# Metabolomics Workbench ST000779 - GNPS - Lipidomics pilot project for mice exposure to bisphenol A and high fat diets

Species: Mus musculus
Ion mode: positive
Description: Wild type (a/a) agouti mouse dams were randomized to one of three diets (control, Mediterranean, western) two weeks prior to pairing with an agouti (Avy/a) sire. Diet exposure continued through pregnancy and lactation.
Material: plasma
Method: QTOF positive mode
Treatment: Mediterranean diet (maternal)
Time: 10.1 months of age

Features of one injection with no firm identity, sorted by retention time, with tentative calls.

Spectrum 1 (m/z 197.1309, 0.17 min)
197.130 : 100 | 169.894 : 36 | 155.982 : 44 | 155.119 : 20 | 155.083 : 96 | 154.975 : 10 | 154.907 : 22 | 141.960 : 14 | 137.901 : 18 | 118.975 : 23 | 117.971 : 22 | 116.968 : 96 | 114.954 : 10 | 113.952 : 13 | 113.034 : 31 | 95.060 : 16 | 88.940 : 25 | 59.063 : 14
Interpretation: By mass alone: 155.119 C8H15N2O+.

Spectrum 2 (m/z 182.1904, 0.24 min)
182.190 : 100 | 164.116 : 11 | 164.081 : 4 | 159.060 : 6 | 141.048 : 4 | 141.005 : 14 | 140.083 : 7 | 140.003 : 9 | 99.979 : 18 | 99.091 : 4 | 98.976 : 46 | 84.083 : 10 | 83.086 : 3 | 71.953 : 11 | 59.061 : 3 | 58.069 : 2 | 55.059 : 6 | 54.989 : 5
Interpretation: Ion formula probably C12H24N+.

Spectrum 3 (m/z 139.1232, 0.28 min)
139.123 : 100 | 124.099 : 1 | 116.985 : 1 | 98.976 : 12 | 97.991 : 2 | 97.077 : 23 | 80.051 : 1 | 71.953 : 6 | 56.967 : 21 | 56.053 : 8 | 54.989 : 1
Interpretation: C8H15N2+; most likely C8H14N2 as [M+H]+. No structure assigned.

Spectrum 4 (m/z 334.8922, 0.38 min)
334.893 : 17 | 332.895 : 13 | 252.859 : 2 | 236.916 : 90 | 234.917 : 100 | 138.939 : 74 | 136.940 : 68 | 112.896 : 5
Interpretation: Likely inorganic or metal-containing ion. Confidence 0.80.

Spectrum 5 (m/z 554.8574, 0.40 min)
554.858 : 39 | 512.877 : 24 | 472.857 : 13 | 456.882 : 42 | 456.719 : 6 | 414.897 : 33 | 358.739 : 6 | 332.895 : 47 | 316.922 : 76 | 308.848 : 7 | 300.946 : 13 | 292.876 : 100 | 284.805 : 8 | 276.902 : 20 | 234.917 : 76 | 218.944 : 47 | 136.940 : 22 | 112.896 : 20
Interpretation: Likely inorganic or metal-containing ion. Confidence 0.80.

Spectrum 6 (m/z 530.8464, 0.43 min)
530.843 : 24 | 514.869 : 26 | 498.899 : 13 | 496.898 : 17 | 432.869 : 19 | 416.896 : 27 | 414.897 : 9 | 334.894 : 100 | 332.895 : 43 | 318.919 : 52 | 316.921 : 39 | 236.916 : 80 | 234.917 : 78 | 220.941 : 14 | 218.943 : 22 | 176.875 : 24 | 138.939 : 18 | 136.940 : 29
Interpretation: Likely inorganic or metal-containing ion. Confidence 0.80.

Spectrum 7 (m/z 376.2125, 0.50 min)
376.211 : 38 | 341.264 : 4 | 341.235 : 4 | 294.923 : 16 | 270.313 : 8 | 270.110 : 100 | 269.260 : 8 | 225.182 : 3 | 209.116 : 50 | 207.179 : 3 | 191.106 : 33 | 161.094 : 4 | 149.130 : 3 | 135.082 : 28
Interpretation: The ion is C21H30NO5+.

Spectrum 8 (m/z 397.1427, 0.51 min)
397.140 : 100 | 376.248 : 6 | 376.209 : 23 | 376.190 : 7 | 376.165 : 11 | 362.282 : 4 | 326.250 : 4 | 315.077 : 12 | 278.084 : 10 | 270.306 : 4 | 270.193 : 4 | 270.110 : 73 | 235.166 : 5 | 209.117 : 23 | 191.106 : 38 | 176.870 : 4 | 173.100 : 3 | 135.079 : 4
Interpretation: Ion formula probably C21H26KO5+. This ion alone may not settle the call.

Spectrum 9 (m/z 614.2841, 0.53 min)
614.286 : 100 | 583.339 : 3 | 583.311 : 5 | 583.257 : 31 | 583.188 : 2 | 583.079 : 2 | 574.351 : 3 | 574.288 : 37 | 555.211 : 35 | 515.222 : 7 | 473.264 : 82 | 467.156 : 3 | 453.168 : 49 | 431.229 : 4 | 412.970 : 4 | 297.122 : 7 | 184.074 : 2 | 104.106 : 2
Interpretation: Losses from the precursor: C3H9N to 555.211, C2H8NO4P to 473.264.

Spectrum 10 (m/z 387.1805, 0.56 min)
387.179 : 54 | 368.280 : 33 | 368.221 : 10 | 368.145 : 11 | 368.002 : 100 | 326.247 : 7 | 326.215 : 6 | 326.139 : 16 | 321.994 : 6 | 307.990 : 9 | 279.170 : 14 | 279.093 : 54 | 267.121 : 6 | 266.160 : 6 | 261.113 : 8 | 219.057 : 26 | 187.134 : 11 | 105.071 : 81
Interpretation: Ion formula probably C22H27O6+. Much of the strong signal is not assigned to this ion.

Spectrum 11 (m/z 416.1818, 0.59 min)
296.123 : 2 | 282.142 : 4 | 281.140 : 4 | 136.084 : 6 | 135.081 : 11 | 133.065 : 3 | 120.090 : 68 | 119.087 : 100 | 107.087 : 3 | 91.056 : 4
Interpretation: By mass alone: 135.081 C9H11O+, 119.087 C9H11+.

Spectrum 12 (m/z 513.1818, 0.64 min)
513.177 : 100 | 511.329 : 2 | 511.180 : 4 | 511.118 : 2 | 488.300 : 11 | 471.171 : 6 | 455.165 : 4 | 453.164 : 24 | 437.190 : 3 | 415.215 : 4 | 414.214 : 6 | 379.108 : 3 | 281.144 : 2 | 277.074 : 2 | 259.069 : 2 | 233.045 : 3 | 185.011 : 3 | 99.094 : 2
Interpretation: Losses from the precursor: C2H2O to 471.171, C2H4O2 to 453.164.

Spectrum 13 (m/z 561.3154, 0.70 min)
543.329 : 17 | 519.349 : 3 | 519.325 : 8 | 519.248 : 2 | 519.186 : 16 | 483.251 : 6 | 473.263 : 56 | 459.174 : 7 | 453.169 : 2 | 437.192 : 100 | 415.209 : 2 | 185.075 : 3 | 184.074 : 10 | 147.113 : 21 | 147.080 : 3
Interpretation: By mass alone: 147.113 C6H15N2O2+. Candidate ion formulas, none certain: C28H46N2NaO8+ (score 0.13, explains 59%).

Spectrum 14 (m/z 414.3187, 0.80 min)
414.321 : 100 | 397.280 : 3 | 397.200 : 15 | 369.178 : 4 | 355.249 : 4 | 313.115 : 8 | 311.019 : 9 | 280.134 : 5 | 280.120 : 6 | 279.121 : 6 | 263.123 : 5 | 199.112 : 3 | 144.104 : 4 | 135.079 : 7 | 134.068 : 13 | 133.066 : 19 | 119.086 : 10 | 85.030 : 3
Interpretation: By mass alone: 119.086 C9H11+, 85.030 C4H5O2+.

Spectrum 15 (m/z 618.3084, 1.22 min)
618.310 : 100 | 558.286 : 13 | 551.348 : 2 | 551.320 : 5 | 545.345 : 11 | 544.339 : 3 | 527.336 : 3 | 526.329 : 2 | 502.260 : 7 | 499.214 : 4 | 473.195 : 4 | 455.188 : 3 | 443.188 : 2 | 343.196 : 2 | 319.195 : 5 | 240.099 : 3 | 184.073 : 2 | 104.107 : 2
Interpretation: Losses from the precursor: C2H4O2 to 558.286. By mass alone: 104.107 C5H14NO+.

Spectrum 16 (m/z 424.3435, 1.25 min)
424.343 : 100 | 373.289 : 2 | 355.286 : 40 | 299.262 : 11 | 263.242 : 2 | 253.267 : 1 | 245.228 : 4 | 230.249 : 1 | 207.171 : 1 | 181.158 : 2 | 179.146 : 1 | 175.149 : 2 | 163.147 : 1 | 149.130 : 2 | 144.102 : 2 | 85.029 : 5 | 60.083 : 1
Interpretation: Candidate ion formulas, none certain: C25H46NO4+ (score 0.57, explains 50%). Under C25H46NO4+: main product ions: 355.286 C21H39O4+, 245.228 C18H29+, 175.149 C13H19+, 144.102 C7H14NO2+, 85.029 C4H5O2+.

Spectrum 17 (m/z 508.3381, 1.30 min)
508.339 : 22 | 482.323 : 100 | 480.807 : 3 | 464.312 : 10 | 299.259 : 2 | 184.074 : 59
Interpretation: A weak lead: LPC 17:1, C25H50NO7P, [M+H]+. Confidence 0.61.
Peaks: 184.074 C5H15NO4P+; 464.312 C23H47NO6P+ loss of C2H4O; 482.323 C23H49NO7P+ loss of C2H2; 508.339 precursor

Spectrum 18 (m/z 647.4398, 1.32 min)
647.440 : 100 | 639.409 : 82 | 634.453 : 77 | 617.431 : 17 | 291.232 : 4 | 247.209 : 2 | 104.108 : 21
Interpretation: Losses from the precursor: CH2O to 617.431. By mass alone: 104.108 C5H14NO+.

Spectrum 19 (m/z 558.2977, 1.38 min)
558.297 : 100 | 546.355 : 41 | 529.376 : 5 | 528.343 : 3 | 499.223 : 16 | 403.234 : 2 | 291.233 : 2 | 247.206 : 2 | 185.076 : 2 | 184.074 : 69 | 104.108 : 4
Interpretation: Losses from the precursor: C3H9N to 499.223. By mass alone: 104.108 C5H14NO+.

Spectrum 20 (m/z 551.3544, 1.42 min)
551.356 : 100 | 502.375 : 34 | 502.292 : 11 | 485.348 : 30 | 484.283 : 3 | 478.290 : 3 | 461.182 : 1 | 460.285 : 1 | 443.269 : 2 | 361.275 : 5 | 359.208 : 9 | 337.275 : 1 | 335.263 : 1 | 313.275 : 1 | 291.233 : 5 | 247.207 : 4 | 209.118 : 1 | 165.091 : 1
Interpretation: Ion formula probably C29H52NaO8+. This ion alone may not settle the call. Confidence 0.72.
Peaks: 165.091 C10H13O2+; 247.207 C17H27O+; 291.233 C19H31O2+; 359.208 C18H31O7+ loss of C11H21NaO; 361.275 C23H37O3+ loss of C6H15NaO5; 551.356 precursor

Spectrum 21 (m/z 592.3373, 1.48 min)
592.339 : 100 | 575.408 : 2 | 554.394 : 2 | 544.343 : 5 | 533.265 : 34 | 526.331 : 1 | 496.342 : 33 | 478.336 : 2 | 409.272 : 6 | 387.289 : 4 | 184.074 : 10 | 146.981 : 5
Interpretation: C30H52NNaO7P+; most likely C30H52NO7P as [M+Na]+. No structure assigned. Likely class: Glycerophospholipids. Confidence 0.77.
Peaks: 146.981 C2H5NaO4P+; 533.265 C27H43NaO7P+ loss of C3H9N; 544.343 C28H51NO7P+ loss of C2HNa; 592.339 precursor

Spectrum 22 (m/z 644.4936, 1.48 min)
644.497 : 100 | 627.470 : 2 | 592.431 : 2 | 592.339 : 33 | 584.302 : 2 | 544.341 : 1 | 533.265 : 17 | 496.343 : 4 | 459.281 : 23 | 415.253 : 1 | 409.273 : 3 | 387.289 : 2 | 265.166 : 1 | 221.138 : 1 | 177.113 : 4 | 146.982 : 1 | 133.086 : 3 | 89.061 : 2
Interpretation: Ion formula probably C32H70NO11+. A better scan would help confirm this.

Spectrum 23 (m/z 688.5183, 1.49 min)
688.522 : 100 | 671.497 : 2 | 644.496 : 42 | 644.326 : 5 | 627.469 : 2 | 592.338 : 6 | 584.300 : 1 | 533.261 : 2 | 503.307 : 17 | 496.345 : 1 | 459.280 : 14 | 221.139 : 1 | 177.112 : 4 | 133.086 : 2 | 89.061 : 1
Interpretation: Ion formula probably C34H74NO12+. A better scan would help confirm this.

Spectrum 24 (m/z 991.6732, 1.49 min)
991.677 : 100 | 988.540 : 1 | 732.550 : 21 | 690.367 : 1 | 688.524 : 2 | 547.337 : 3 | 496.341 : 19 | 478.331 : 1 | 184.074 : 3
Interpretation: A weak lead: LPC 16:0, C24H50NO7P, [2M+H]+. This ion alone may not settle the call. Confidence 0.65.
Peaks: 184.074 C5H15NO4P+; 991.677 precursor

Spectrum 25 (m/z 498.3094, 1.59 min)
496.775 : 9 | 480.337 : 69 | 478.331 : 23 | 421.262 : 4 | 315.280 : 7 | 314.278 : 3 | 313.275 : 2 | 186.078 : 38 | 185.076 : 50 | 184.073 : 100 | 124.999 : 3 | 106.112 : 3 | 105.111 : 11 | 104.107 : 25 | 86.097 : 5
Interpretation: By mass alone: 104.107 C5H14NO+, 86.097 C5H12N+.
